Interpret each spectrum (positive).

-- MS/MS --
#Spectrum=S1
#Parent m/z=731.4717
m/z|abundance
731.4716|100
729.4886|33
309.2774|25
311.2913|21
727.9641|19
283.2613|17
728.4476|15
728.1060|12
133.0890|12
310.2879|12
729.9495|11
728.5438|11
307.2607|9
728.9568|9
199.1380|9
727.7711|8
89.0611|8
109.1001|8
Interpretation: Best ion formula, uncertain: C42H67O10+. The call may need more than this one scan. Retention time: 7.7 min.

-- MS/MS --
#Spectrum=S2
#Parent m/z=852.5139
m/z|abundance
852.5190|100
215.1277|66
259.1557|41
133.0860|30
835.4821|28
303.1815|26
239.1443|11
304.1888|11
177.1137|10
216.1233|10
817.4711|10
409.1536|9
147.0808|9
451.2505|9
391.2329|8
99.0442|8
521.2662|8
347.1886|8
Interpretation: By mass alone: 133.0860 C6H13O3+, 99.0442 C5H7O2+. Often a marker: 133.0860 (polyethylene glycol unit); isomers are possible. Retention time: 3.8 min.

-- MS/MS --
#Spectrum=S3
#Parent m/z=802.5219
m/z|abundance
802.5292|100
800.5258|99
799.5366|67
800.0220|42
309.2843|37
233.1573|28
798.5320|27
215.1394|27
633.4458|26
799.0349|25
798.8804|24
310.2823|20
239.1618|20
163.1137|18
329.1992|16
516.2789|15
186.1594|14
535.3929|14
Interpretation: No annotation. Retention time: 8.6 min.

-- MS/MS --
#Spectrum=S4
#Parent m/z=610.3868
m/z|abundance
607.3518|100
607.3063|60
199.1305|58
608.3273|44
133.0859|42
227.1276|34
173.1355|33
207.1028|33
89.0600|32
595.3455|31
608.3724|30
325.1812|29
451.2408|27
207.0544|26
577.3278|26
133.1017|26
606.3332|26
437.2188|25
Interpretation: By mass alone: 133.0859 C6H13O3+, 89.0600 C4H9O2+. Often a marker: 133.0859 (polyethylene glycol unit), 89.0600 (polyethylene glycol unit); isomers are possible. Retention time: 5.2 min.

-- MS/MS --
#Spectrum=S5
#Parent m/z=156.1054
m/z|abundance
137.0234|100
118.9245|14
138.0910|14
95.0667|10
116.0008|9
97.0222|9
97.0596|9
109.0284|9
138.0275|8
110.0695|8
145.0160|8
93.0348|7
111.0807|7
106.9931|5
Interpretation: Not annotated. Retention time: 0.6 min.

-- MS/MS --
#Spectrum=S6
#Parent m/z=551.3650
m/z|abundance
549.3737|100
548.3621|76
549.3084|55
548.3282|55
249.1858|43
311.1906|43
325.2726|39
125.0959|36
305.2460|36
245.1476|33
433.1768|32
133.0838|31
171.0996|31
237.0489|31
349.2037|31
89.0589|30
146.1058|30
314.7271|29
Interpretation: By mass alone: 125.0959 C8H13O+, 89.0589 C4H9O2+. Often a marker: 89.0589 (polyethylene glycol unit); isomers are possible. Retention time: 5.6 min.
